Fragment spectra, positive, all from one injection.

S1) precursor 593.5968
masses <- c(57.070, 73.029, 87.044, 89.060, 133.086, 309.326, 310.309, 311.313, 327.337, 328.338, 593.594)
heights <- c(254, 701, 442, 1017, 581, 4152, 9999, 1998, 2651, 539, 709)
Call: [M+H]+ of C38H76N2O2; probably CCCCCCCCCCCCCCCCCC(=O)NCCNC(=O)CCCCCCCCCCCCCCCCC or a near isomer. Class: Fatty Acyls. Estimated probability 0.74. It comes off at 6.1 min.
Possible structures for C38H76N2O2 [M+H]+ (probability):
- CCCCCCCCCCCCCCCCCC(=O)NCCNC(=O)CCCCCCCCCCCCCCCCC (0.74)
- other (0.26)
Peak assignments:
- 73.029: C3H5O2+
- 87.044: C4H7O2+
- 309.326: C20H41N2+
- 310.309: C20H40NO+
- 327.337: C20H43N2O+
- 593.594: precursor

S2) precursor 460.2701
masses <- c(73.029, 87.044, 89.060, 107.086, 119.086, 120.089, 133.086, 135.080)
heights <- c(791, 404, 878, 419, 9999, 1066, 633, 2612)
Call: Ion formula probably C26H38NO6+. A better scan would help confirm this. Estimated probability 0.71. It comes off at 6.1 min.
Peak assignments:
- 73.029: C3H5O2+
- 87.044: C4H7O2+
- 107.086: C8H11+
- 119.086: C9H11+
- 135.080: C9H11O+

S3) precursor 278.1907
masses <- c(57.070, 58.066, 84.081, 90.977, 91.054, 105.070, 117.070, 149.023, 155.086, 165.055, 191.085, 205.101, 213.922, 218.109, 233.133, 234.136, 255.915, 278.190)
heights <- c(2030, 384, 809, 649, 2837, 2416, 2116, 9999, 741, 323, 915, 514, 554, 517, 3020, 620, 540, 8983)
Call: The ion is C20H24N+. Class: Dibenzocycloheptenes. Estimated probability 1.00. It comes off at 5.4 min.
Peak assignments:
- 57.070: C4H9+
- 84.081: C5H10N+
- 91.054: C7H7+
- 105.070: C8H9+
- 117.070: C9H9+
- 155.086: C12H11+
- 191.085: C15H11+ loss of C5H13N
- 205.101: C16H13+ loss of C4H11N
- 233.133: C18H17+ loss of C2H7N
- 278.190: precursor

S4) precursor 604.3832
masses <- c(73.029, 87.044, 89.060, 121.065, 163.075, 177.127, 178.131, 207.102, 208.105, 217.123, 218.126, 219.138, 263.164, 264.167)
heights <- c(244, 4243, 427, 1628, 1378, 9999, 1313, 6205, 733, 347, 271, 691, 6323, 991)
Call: [M+NH4]+ of C34H50O8, probably Cc1cc(CCC(=O)OCCOCCOCCOC(=O)CCc2cc(C)c(O)c(C(C)(C)C)c2)cc(C(C)(C)C)c1O. Class: Benzene and substituted derivatives. Estimated probability 0.85. It comes off at 5.6 min.
Possible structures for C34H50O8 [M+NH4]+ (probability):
- Cc1cc(CCC(=O)OCCOCCOCCOC(=O)CCc2cc(C)c(O)c(C(C)(C)C)c2)cc(C(C)(C)C)c1O (0.85)
- other (0.15)
Peak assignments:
- 87.044: C4H7O2+
- 121.065: C8H9O+
- 163.075: C10H11O2+
- 177.127: C12H17O+
- 207.102: C12H15O3+
- 219.138: C14H19O2+
- 263.164: C16H23O3+

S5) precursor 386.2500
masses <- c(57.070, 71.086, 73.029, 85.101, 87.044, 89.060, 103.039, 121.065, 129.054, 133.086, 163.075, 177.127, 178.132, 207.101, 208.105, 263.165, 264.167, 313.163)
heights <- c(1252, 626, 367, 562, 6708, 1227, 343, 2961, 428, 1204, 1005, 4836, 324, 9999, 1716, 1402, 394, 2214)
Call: [M+NH4]+ of C20H32O6, probably Cc1cc(CCC(=O)OCCOCCOCCO)cc(C(C)(C)C)c1O. Class: Benzene and substituted derivatives. Estimated probability 0.78. It comes off at 6.0 min.
Possible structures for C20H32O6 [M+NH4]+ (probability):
- Cc1cc(CCC(=O)OCCOCCOCCO)cc(C(C)(C)C)c1O (0.78)
- other (0.22)
Peak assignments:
- 57.070: C4H9+
- 71.086: C5H11+
- 85.101: C6H13+
- 87.044: C4H7O2+
- 89.060: C4H9O2+
- 121.065: C8H9O+
- 129.054: C6H9O3+
- 133.086: C6H13O3+
- 163.075: C10H11O2+
- 177.127: C12H17O+
- 207.101: C12H15O3+
- 313.163: C16H25O6+ loss of C4H11N

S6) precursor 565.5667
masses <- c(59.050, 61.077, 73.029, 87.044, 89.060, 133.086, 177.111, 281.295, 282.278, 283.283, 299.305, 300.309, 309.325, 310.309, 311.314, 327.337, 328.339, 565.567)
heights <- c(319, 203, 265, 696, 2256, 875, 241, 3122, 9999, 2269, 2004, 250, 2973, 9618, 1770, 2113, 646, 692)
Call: [M+H]+ of C36H72N2O2; probably N-[2-(hexadecanoylamino)ethyl]octadecanamide, CCCCCCCCCCCCCCCCCC(=O)NCCNC(=O)CCCCCCCCCCCCCCC or a near isomer. Class: Fatty Acyls. Estimated probability 0.73. It comes off at 6.1 min.
Possible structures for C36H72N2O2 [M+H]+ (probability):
- N-[2-(hexadecanoylamino)ethyl]octadecanamide, CCCCCCCCCCCCCCCCCC(=O)NCCNC(=O)CCCCCCCCCCCCCCC (0.73)
- other (0.27)
Peak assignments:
- 87.044: C4H7O2+
- 281.295: C18H37N2+
- 282.278: C18H36NO+
- 299.305: C18H39N2O+
- 309.325: C20H41N2+
- 310.309: C20H40NO+
- 327.337: C20H43N2O+
- 565.567: precursor

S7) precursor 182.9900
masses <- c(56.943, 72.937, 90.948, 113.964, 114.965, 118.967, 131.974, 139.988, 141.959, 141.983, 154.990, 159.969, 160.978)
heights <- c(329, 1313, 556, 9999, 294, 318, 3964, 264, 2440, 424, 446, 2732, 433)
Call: Reads as inorganic or metal-containing ion. Estimated probability 0.80. It comes off at 5.7 min.

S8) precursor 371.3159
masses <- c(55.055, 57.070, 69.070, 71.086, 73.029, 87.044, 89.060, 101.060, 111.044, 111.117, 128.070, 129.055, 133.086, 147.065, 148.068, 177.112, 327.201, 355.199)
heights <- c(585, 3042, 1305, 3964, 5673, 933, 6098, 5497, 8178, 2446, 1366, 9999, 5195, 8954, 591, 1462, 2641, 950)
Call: [M+H]+ of C22H42O4, probably Di(2-ethylhexyl) adipate, CCCCC(CC)COC(=O)CCCCC(=O)OCC(CC)CCCC. Class: Fatty Acyls. A better scan would help confirm this. Estimated probability 0.81. It comes off at 5.8 min.
Possible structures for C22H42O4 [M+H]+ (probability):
- Di(2-ethylhexyl) adipate, CCCCC(CC)COC(=O)CCCCC(=O)OCC(CC)CCCC (0.81)
- other (0.19)
Peak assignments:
- 55.055: C4H7+
- 57.070: C4H9+
- 69.070: C5H9+
- 71.086: C5H11+
- 73.029: C3H5O2+
- 87.044: C4H7O2+
- 101.060: C5H9O2+
- 111.044: C6H7O2+
- 111.117: C8H15+
- 129.055: C6H9O3+
- 147.065: C6H11O4+

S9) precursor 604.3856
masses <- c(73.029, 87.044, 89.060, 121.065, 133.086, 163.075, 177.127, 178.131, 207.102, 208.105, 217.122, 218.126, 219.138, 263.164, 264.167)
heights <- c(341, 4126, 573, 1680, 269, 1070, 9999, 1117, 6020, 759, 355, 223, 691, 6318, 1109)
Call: [M+NH4]+ of C34H50O8, probably Cc1cc(CCC(=O)OCCOCCOCCOC(=O)CCc2cc(C)c(O)c(C(C)(C)C)c2)cc(C(C)(C)C)c1O. Class: Benzene and substituted derivatives. Estimated probability 0.85. It comes off at 5.4 min.
Possible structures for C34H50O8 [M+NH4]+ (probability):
- Cc1cc(CCC(=O)OCCOCCOCCOC(=O)CCc2cc(C)c(O)c(C(C)(C)C)c2)cc(C(C)(C)C)c1O (0.85)
- other (0.15)
Peak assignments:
- 87.044: C4H7O2+
- 121.065: C8H9O+
- 163.075: C10H11O2+
- 177.127: C12H17O+
- 207.102: C12H15O3+
- 219.138: C14H19O2+
- 263.164: C16H23O3+

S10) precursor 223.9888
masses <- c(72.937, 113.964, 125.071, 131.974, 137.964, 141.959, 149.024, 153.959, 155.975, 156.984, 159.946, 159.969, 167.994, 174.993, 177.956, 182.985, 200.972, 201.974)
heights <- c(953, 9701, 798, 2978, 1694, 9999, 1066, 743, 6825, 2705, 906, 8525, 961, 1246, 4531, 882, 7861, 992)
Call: Reads as inorganic or metal-containing ion. Estimated probability 0.80. It comes off at 5.4 min.

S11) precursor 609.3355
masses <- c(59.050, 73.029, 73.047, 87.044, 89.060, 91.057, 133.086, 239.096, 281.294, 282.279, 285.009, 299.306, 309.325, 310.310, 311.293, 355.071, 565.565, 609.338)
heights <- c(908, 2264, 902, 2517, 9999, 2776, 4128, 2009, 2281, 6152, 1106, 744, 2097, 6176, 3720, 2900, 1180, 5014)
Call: The ion is C34H50NaO8+. This ion alone may not settle the call. It comes off at 5.9 min.

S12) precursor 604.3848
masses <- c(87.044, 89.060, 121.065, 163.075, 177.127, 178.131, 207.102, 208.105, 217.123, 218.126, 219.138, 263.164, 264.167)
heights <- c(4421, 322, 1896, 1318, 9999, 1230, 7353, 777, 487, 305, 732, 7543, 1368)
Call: [M+NH4]+ of C34H50O8, probably Cc1cc(CCC(=O)OCCOCCOCCOC(=O)CCc2cc(C)c(O)c(C(C)(C)C)c2)cc(C(C)(C)C)c1O. Class: Benzene and substituted derivatives. Estimated probability 0.85. It comes off at 5.9 min.
Possible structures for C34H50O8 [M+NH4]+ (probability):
- Cc1cc(CCC(=O)OCCOCCOCCOC(=O)CCc2cc(C)c(O)c(C(C)(C)C)c2)cc(C(C)(C)C)c1O (0.85)
- other (0.15)
Peak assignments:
- 87.044: C4H7O2+
- 121.065: C8H9O+
- 163.075: C10H11O2+
- 177.127: C12H17O+
- 207.102: C12H15O3+
- 217.123: C14H17O2+
- 219.138: C14H19O2+
- 263.164: C16H23O3+

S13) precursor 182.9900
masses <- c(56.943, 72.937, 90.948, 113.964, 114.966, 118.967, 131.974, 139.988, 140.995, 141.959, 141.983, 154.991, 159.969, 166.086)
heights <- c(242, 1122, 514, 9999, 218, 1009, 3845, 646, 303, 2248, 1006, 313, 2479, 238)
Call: Reads as inorganic or metal-containing ion. Estimated probability 0.80. It comes off at 6.1 min.

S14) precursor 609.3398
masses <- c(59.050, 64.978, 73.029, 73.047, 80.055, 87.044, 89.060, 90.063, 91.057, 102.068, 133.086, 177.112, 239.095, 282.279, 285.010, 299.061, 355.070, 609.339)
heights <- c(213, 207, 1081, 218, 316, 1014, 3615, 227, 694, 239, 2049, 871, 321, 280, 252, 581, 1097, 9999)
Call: [M+Na]+ of C34H50O8, probably Cc1cc(CCC(=O)OCCOCCOCCOC(=O)CCc2cc(C)c(O)c(C(C)(C)C)c2)cc(C(C)(C)C)c1O. Class: Benzene and substituted derivatives. This ion alone may not settle the call. Estimated probability 0.79. It comes off at 5.5 min.
Peak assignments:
- 59.050: C3H7O+
- 73.029: C3H5O2+
- 87.044: C4H7O2+
- 609.339: precursor

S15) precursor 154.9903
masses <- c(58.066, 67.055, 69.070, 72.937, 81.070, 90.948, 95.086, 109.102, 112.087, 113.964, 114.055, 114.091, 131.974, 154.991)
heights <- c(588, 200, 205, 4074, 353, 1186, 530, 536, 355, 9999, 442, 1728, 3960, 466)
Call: Reads as inorganic or metal-containing ion. Estimated probability 0.80. It comes off at 5.6 min.

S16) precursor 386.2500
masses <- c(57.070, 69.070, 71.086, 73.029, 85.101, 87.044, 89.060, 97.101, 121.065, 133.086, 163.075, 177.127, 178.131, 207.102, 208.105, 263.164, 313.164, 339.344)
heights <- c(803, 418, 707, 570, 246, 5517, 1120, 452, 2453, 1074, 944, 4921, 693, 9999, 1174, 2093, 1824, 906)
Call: [M+NH4]+ of C20H32O6, probably Cc1cc(CCC(=O)OCCOCCOCCO)cc(C(C)(C)C)c1O. Class: Benzene and substituted derivatives. Estimated probability 0.78. It comes off at 5.8 min.
Possible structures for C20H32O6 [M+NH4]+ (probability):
- Cc1cc(CCC(=O)OCCOCCOCCO)cc(C(C)(C)C)c1O (0.78)
- other (0.22)
Peak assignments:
- 57.070: C4H9+
- 69.070: C5H9+
- 71.086: C5H11+
- 73.029: C3H5O2+
- 87.044: C4H7O2+
- 89.060: C4H9O2+
- 97.101: C7H13+
- 121.065: C8H9O+
- 133.086: C6H13O3+
- 163.075: C10H11O2+
- 177.127: C12H17O+
- 207.102: C12H15O3+
- 313.164: C16H25O6+ loss of C4H11N

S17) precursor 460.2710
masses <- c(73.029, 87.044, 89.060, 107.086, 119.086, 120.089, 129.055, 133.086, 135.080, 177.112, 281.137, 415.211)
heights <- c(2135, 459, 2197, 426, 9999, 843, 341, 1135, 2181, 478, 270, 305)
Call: Low-mass fragments fit 119.086 C9H11+, 89.060 C4H9O2+, 73.029 C3H5O2+. Often a marker: 89.060 (polyethylene glycol unit); isomers are possible. Tentative formulas, best first: C26H38NO6+ 0.25. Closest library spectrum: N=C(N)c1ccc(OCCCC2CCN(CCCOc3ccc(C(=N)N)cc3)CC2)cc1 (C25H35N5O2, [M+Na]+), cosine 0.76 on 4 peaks; too weak to name it. It comes off at 5.6 min.

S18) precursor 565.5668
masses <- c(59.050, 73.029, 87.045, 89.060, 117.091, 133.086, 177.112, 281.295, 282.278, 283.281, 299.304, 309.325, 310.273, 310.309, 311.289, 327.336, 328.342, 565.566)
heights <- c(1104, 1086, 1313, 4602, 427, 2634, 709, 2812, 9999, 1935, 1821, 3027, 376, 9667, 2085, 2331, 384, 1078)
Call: [M+H]+ of C36H72N2O2; probably N-[2-(hexadecanoylamino)ethyl]octadecanamide, CCCCCCCCCCCCCCCCCC(=O)NCCNC(=O)CCCCCCCCCCCCCCC or a near isomer. Estimated probability 0.70. It comes off at 5.9 min.
Possible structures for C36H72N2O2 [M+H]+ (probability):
- N-[2-(hexadecanoylamino)ethyl]octadecanamide, CCCCCCCCCCCCCCCCCC(=O)NCCNC(=O)CCCCCCCCCCCCCCC (0.70)
- other (0.30)
Peak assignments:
- 59.050: C3H7O+
- 73.029: C3H5O2+
- 87.045: C4H7O2+
- 117.091: C6H13O2+
- 281.295: C18H37N2+
- 282.278: C18H36NO+
- 299.304: C18H39N2O+
- 309.325: C20H41N2+
- 310.309: C20H40NO+
- 327.336: C20H43N2O+
- 565.566: precursor

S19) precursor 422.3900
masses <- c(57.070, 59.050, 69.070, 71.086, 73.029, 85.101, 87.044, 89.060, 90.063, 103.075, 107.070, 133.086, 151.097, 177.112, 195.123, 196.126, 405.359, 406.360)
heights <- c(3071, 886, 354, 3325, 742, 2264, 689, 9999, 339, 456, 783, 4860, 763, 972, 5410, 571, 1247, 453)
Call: Low-mass fragments fit 107.070 C4H11O3+, 89.060 C4H9O2+, 87.044 C4H7O2+, 85.101 C6H13+, 73.029 C3H5O2+, 71.086 C5H11+, 59.050 C3H7O+, 57.070 C4H9+. Often a marker: 89.060 (polyethylene glycol unit); isomers are possible. No confident formula. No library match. It comes off at 5.8 min.

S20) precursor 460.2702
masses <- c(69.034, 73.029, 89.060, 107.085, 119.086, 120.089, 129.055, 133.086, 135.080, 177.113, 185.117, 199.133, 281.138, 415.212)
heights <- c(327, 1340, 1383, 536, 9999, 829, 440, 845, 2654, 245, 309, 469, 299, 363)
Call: Ion formula probably C27H34N5O2+. A better scan would help confirm this. Estimated probability 0.78. It comes off at 5.9 min.
Peak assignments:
- 73.029: C3H5O2+
- 107.085: C8H11+
- 119.086: C9H11+
- 135.080: C9H11O+

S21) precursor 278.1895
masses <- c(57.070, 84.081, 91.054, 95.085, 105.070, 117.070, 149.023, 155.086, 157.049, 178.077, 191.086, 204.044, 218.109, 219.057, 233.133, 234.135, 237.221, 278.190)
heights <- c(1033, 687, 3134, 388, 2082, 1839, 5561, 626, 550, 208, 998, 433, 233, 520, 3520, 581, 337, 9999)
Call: The ion is C20H24N+. Class: Dibenzocycloheptenes. Estimated probability 1.00. It comes off at 5.6 min.
Peak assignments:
- 57.070: C4H9+
- 84.081: C5H10N+
- 91.054: C7H7+
- 95.085: C7H11+
- 105.070: C8H9+
- 117.070: C9H9+
- 155.086: C12H11+
- 191.086: C15H11+ loss of C5H13N
- 233.133: C18H17+ loss of C2H7N
- 278.190: precursor

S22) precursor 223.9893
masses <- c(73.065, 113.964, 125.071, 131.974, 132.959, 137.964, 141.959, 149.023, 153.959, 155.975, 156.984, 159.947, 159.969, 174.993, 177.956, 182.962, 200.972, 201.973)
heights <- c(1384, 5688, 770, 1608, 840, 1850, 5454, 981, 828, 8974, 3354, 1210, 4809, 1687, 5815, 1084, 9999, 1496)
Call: Reads as inorganic or metal-containing ion. Estimated probability 0.80. It comes off at 5.6 min.

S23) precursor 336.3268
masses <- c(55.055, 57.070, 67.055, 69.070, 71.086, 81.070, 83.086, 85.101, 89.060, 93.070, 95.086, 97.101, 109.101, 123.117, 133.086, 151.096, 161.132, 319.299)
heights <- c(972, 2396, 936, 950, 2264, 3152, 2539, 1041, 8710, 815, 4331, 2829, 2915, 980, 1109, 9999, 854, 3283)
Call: Ion formula probably C22H42NO+. The call may need more than this one scan. Estimated probability 0.57. It comes off at 5.9 min.
Peak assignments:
- 55.055: C4H7+
- 57.070: C4H9+
- 67.055: C5H7+
- 69.070: C5H9+
- 71.086: C5H11+
- 81.070: C6H9+
- 83.086: C6H11+
- 85.101: C6H13+
- 93.070: C7H9+
- 95.086: C7H11+
- 97.101: C7H13+
- 109.101: C8H13+
- 123.117: C9H15+
- 161.132: C12H17+
- 319.299: C22H39O+ loss of NH3

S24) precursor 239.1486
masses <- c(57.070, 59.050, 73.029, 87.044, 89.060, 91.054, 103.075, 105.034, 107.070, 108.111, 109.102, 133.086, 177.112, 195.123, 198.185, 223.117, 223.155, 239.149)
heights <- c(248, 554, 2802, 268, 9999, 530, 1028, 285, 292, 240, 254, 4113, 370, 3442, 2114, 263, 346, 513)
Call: [M+H]+ of C10H22O6, probably pentaethylene glycol, OCCOCCOCCOCCOCCO. Class: Organooxygen compounds. Estimated probability 0.86. It comes off at 6.0 min.
Possible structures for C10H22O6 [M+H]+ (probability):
- pentaethylene glycol, OCCOCCOCCOCCOCCO (0.86)
- other (0.14)
Peak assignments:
- 59.050: C3H7O+
- 73.029: C3H5O2+
- 89.060: C4H9O2+
- 91.054: C7H7+
- 103.075: C5H11O2+
- 133.086: C6H13O3+
- 195.123: C8H19O5+ loss of C2H4O
- 239.149: precursor

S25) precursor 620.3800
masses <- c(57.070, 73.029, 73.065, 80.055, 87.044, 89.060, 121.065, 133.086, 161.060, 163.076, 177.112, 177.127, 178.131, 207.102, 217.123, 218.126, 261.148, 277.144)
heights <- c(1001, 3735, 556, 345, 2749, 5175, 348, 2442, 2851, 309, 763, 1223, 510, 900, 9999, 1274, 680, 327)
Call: Low-mass fragments fit 89.060 C4H9O2+, 87.044 C4H7O2+, 73.029 C3H5O2+, 57.070 C4H9+. Often a marker: 89.060 (polyethylene glycol unit); isomers are possible. No confident formula. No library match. It comes off at 5.7 min.

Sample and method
MS platform: Q Exactive
Preparation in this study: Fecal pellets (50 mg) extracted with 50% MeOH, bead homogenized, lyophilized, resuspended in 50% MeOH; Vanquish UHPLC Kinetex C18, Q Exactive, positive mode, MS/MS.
Run type: standard
Material: sulfa drug standard mix (sulfamethazine, sulfamethizole, sulfachloropyridazine, amitriptyline, coumarin 314)
Project: ONR RatStudy
Keywords: Sleep Deprivation
Repository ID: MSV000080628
